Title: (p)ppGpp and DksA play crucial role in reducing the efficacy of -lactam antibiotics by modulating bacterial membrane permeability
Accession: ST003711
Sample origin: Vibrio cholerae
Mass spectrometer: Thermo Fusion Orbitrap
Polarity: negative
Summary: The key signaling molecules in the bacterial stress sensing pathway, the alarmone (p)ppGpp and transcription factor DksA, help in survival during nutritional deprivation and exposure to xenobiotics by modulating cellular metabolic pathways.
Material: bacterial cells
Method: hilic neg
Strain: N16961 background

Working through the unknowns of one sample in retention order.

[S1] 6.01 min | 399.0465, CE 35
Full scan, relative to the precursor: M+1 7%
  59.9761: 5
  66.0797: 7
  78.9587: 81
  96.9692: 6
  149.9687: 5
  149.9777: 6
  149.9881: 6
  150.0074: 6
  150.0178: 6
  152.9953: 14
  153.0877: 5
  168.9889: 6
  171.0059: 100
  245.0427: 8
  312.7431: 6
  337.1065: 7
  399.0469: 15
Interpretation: [M-H]- of C9H22O13P2; best candidate, uncertain: bis(glycerophospho)glycerol, O=P(O)(OCC(O)CO)OCC(O)COP(=O)(O)OCC(O)CO. (p = 0.65).
Structure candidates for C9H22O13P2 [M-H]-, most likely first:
bis(glycerophospho)glycerol, O=P(O)(OCC(O)CO)OCC(O)COP(=O)(O)OCC(O)CO (65%)
O=P(O)(OCC(O)CO)OP(=O)(OCC(O)CO)OCC(O)CO (6%)
something else (29%)
Peaks:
m/z 399.0469 precursor
m/z 245.0427 C6H14O8P-
m/z 171.0059 C3H8O6P-
m/z 152.9953 C3H6O5P-
m/z 96.9692 H2O4P-
m/z 78.9587 O3P-

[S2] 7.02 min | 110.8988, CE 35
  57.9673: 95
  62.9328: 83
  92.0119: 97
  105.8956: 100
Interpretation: Reads as inorganic or metal-containing ion. (p = 0.65) The spectrum may be mixed.

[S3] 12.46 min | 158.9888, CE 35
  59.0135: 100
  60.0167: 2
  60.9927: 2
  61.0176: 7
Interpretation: Candidate ion formulas, none certain: C3H8ClO3S- 0.13.

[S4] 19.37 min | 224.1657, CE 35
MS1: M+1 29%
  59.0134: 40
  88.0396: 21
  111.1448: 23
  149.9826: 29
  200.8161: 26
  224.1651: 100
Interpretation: Tentative composition C13H22NO2-.

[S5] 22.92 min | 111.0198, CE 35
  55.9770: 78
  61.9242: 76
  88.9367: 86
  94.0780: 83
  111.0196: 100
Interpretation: Reads as inorganic or metal-containing ion. (p = 0.65) The spectrum may be mixed.
